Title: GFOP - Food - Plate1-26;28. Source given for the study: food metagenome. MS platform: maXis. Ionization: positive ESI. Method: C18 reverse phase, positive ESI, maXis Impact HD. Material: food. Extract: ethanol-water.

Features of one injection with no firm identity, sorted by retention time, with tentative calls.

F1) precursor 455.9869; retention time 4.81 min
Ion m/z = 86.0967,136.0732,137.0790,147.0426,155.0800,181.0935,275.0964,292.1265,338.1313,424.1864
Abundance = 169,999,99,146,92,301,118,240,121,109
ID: By mass alone: 86.0967 C5H12N+. No formula scored well. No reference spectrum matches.

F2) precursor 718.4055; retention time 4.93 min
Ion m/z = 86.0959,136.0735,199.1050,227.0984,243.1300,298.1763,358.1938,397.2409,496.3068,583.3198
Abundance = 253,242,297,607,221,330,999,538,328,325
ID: By mass alone: 86.0959 C5H12N+. No formula scored well. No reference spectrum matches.

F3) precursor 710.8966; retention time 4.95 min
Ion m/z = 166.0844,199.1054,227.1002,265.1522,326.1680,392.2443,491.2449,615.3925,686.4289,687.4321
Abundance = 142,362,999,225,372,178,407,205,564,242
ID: No formula scored well. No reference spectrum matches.

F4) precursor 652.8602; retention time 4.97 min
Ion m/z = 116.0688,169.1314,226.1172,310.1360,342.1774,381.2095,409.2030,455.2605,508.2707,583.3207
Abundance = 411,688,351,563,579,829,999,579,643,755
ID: No formula scored well. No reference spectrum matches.

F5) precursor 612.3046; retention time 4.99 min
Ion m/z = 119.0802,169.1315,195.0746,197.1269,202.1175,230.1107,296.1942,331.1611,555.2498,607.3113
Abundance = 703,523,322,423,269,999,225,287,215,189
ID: No formula scored well. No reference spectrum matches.

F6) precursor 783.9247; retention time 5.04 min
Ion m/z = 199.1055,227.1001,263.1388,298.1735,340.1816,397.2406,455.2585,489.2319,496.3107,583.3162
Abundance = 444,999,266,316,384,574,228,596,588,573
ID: No formula scored well. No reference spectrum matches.

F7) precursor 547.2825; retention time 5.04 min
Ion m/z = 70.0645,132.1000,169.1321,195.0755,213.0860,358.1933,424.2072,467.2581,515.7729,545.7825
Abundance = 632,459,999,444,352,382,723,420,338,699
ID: By mass alone: 70.0645 C4H8N+. No formula scored well. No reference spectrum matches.

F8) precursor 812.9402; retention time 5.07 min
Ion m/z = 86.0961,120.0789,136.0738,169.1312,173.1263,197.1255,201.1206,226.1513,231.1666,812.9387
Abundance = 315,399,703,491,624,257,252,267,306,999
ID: By mass alone: 86.0961 C5H12N+. No formula scored well. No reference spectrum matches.

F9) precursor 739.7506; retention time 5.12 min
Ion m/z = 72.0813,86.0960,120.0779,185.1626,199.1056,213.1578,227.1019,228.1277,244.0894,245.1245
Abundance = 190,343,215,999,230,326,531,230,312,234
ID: By mass alone: 86.0960 C5H12N+, 72.0813 C4H10N+. No formula scored well. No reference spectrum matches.

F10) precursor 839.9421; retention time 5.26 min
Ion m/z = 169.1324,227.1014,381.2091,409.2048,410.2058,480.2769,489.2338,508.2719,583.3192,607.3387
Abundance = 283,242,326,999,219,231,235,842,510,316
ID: No formula scored well. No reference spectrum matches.

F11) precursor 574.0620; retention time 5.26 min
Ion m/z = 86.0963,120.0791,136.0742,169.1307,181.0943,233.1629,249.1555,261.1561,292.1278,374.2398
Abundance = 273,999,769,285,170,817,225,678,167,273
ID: By mass alone: 86.0963 C5H12N+. No formula scored well. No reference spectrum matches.

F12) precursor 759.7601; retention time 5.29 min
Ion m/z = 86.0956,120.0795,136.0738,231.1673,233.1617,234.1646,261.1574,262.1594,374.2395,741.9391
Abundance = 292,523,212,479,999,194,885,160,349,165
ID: By mass alone: 120.0795 C8H10N+, 86.0956 C5H12N+. No formula scored well. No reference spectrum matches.

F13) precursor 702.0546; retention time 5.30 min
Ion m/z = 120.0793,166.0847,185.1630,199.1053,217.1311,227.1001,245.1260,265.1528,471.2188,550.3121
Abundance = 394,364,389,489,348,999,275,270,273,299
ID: No formula scored well. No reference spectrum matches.

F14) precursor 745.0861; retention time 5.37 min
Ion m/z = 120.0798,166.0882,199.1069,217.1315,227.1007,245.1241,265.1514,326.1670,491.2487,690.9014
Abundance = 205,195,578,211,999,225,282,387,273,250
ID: By mass alone: 120.0798 C8H10N+. No formula scored well. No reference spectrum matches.

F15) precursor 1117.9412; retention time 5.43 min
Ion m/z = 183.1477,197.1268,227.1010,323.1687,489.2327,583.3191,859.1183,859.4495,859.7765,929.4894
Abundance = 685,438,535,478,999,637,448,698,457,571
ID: No formula scored well. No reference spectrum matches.

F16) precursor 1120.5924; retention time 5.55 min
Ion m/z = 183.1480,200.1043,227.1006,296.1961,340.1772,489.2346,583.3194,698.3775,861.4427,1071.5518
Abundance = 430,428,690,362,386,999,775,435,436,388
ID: No formula scored well. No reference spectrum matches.

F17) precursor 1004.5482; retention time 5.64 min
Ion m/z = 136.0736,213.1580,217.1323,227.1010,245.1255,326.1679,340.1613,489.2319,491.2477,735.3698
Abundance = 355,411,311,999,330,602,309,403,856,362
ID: No formula scored well. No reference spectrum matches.

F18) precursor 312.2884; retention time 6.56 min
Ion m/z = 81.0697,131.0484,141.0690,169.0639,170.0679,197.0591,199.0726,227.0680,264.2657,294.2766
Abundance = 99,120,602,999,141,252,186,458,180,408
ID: Ion formula probably C19H38NO2+.

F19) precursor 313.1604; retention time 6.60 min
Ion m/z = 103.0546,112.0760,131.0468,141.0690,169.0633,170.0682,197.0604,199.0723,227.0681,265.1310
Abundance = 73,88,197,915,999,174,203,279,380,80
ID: By mass alone: 141.0690 C11H9+, 112.0760 C6H10NO+, 103.0546 C8H7+. No formula scored well. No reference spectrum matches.

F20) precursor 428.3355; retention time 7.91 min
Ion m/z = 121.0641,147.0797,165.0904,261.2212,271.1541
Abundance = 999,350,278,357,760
annotation = C8H9O+,C10H11O+,C10H13O2+,-,C14H23O5+
ID: Ion C24H46NO5+, likely [M+NH4]+ of C24H42O5; structure open.
Possible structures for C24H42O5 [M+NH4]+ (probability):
- CCCCCCCCCCc1ccc(OCCOCCOCCOCCO)cc1 (in silico) (0.13)
- CCOCCOCCOCCOCCOc1ccc(C(C)(C)CC(C)(C)C)cc1 (0.04)
- CCCCCCCCCc1ccc(OCCOCCOCCOCCOC)cc1 (0.04)
- not listed (0.79)

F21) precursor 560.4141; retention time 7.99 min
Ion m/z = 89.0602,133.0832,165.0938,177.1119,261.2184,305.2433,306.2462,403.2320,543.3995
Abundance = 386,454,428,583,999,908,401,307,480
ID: Ion formula probably C30H58NO8+. A better scan would help confirm this. Some main peaks are unassigned, so the spectrum may be mixed.

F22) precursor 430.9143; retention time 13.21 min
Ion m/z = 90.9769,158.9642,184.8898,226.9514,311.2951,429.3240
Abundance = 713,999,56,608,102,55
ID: Probably not a sample metabolite as such: salt cluster ion, C6H6O12Na7+.
